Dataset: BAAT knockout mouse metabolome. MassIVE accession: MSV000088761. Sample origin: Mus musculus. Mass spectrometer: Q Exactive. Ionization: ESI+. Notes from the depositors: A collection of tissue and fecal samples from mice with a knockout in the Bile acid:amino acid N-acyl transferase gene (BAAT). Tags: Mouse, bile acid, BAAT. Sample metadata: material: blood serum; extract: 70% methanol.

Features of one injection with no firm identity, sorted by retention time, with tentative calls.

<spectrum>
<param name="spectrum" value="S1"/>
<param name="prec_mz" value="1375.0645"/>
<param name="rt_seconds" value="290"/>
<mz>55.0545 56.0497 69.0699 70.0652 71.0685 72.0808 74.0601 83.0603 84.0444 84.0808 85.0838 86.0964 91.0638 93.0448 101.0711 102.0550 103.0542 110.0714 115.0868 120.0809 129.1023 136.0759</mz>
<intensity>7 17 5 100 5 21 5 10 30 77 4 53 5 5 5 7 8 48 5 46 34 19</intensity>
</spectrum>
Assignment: By mass alone: 136.0759 C8H10NO+, 129.1023 C6H13N2O+, 120.0809 C8H10N+, 115.0868 C5H11N2O+, 110.0714 C5H8N3+, 103.0542 C8H7+, 102.0550 C4H8NO2+, 101.0711 C4H9N2O+, 93.0448 C5H5N2+, 86.0964 C5H12N+, 84.0808 C5H10N+, 84.0444 C4H6NO+, 83.0603 C4H7N2+, 74.0601 C3H8NO+, 72.0808 C4H10N+, 70.0652 C4H8N+, 56.0497 C3H6N+, 55.0545 C4H7+. Often a marker: 136.0759 (tyrosine immonium), 120.0809 (phenylalanine immonium), 110.0714 (histidine immonium); isomers are possible. Formula: undetermined. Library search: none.

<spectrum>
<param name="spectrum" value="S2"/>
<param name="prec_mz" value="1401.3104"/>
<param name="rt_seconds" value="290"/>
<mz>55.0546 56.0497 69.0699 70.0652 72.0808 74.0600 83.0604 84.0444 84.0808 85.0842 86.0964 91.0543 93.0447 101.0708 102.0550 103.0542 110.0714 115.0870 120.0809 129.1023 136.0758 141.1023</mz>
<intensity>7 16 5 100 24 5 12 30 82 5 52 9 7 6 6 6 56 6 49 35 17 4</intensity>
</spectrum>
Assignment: By mass alone: 136.0758 C8H10NO+, 129.1023 C6H13N2O+, 120.0809 C8H10N+, 115.0870 C5H11N2O+, 110.0714 C5H8N3+, 103.0542 C8H7+, 102.0550 C4H8NO2+, 101.0708 C4H9N2O+, 93.0447 C5H5N2+, 91.0543 C7H7+, 86.0964 C5H12N+, 84.0808 C5H10N+, 84.0444 C4H6NO+, 83.0604 C4H7N2+, 72.0808 C4H10N+, 70.0652 C4H8N+, 56.0497 C3H6N+, 55.0546 C4H7+. Often a marker: 136.0758 (tyrosine immonium), 120.0809 (phenylalanine immonium), 110.0714 (histidine immonium); isomers are possible. Formula: undetermined. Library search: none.

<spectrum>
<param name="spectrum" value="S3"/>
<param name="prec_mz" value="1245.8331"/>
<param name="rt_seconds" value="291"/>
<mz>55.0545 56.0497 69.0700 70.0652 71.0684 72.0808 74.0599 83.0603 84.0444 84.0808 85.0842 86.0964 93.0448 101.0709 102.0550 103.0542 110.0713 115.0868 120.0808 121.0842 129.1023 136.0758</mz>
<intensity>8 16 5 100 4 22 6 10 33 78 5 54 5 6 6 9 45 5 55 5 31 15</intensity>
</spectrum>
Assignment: By mass alone: 136.0758 C8H10NO+, 129.1023 C6H13N2O+, 120.0808 C8H10N+, 110.0713 C5H8N3+, 103.0542 C8H7+, 102.0550 C4H8NO2+, 101.0709 C4H9N2O+, 93.0448 C5H5N2+, 86.0964 C5H12N+, 84.0808 C5H10N+, 84.0444 C4H6NO+, 83.0603 C4H7N2+, 74.0599 C3H8NO+, 72.0808 C4H10N+, 70.0652 C4H8N+, 56.0497 C3H6N+, 55.0545 C4H7+. Often a marker: 120.0808 (phenylalanine immonium), 110.0713 (histidine immonium), 86.0964 (leucine or isoleucine immonium); isomers are possible. Formula: undetermined. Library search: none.

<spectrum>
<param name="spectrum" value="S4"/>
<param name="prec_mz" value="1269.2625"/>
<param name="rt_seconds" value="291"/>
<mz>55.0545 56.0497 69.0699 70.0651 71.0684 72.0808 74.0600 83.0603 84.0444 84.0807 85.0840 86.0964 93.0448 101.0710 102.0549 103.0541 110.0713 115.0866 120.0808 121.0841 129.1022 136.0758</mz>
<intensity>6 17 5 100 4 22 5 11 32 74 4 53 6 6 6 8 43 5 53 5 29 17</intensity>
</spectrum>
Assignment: By mass alone: 136.0758 C8H10NO+, 129.1022 C6H13N2O+, 120.0808 C8H10N+, 110.0713 C5H8N3+, 103.0541 C8H7+, 102.0549 C4H8NO2+, 101.0710 C4H9N2O+, 93.0448 C5H5N2+, 86.0964 C5H12N+, 84.0807 C5H10N+, 84.0444 C4H6NO+, 83.0603 C4H7N2+, 74.0600 C3H8NO+, 72.0808 C4H10N+, 70.0651 C4H8N+, 56.0497 C3H6N+, 55.0545 C4H7+. Often a marker: 136.0758 (tyrosine immonium), 120.0808 (phenylalanine immonium), 110.0713 (histidine immonium); isomers are possible. Formula: undetermined. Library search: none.

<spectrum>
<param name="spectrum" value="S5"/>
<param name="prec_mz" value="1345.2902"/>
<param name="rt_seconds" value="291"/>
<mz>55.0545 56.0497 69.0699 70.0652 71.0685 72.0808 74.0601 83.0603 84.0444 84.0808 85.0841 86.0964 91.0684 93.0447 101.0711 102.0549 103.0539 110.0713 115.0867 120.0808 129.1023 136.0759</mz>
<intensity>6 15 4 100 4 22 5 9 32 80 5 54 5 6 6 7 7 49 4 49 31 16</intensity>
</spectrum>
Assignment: By mass alone: 136.0759 C8H10NO+, 129.1023 C6H13N2O+, 120.0808 C8H10N+, 110.0713 C5H8N3+, 103.0539 C8H7+, 102.0549 C4H8NO2+, 101.0711 C4H9N2O+, 93.0447 C5H5N2+, 86.0964 C5H12N+, 84.0808 C5H10N+, 84.0444 C4H6NO+, 83.0603 C4H7N2+, 74.0601 C3H8NO+, 72.0808 C4H10N+, 70.0652 C4H8N+, 56.0497 C3H6N+, 55.0545 C4H7+. Often a marker: 136.0759 (tyrosine immonium), 120.0808 (phenylalanine immonium), 110.0713 (histidine immonium); isomers are possible. Formula: undetermined. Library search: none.

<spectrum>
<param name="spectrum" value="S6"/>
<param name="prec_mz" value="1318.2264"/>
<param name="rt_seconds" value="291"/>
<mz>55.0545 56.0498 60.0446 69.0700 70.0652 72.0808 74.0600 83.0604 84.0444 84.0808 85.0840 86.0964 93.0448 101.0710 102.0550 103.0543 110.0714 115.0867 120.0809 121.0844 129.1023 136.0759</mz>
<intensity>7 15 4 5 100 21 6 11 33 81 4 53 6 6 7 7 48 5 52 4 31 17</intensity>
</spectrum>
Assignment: By mass alone: 136.0759 C8H10NO+, 129.1023 C6H13N2O+, 120.0809 C8H10N+, 110.0714 C5H8N3+, 103.0543 C8H7+, 102.0550 C4H8NO2+, 101.0710 C4H9N2O+, 93.0448 C5H5N2+, 86.0964 C5H12N+, 84.0808 C5H10N+, 84.0444 C4H6NO+, 83.0604 C4H7N2+, 74.0600 C3H8NO+, 72.0808 C4H10N+, 70.0652 C4H8N+, 56.0498 C3H6N+, 55.0545 C4H7+. Often a marker: 136.0759 (tyrosine immonium), 120.0809 (phenylalanine immonium), 110.0714 (histidine immonium); isomers are possible. Formula: undetermined. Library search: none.

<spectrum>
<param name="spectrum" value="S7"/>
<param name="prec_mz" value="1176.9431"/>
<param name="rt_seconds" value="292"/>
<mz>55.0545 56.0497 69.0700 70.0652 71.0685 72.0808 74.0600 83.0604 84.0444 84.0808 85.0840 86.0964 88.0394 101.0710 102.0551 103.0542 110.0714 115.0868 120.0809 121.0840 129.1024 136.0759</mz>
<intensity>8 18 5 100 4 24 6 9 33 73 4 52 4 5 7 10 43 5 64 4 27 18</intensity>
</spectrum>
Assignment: By mass alone: 136.0759 C8H10NO+, 129.1024 C6H13N2O+, 120.0809 C8H10N+, 115.0868 C5H11N2O+, 110.0714 C5H8N3+, 103.0542 C8H7+, 102.0551 C4H8NO2+, 101.0710 C4H9N2O+, 86.0964 C5H12N+, 84.0808 C5H10N+, 84.0444 C4H6NO+, 83.0604 C4H7N2+, 74.0600 C3H8NO+, 72.0808 C4H10N+, 70.0652 C4H8N+, 56.0497 C3H6N+, 55.0545 C4H7+. Often a marker: 136.0759 (tyrosine immonium), 120.0809 (phenylalanine immonium), 110.0714 (histidine immonium); isomers are possible. Formula: undetermined. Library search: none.

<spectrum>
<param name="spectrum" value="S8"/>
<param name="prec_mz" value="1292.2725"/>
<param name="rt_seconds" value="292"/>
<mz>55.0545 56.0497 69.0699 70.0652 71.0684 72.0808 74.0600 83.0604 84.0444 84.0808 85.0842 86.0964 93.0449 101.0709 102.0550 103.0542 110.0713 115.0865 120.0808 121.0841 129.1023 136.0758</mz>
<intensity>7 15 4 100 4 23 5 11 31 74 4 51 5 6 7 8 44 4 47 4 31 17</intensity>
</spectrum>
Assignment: By mass alone: 136.0758 C8H10NO+, 129.1023 C6H13N2O+, 120.0808 C8H10N+, 110.0713 C5H8N3+, 103.0542 C8H7+, 102.0550 C4H8NO2+, 101.0709 C4H9N2O+, 86.0964 C5H12N+, 84.0808 C5H10N+, 84.0444 C4H6NO+, 83.0604 C4H7N2+, 74.0600 C3H8NO+, 72.0808 C4H10N+, 70.0652 C4H8N+, 56.0497 C3H6N+, 55.0545 C4H7+. Often a marker: 136.0758 (tyrosine immonium), 120.0808 (phenylalanine immonium), 110.0713 (histidine immonium); isomers are possible. Formula: undetermined. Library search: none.
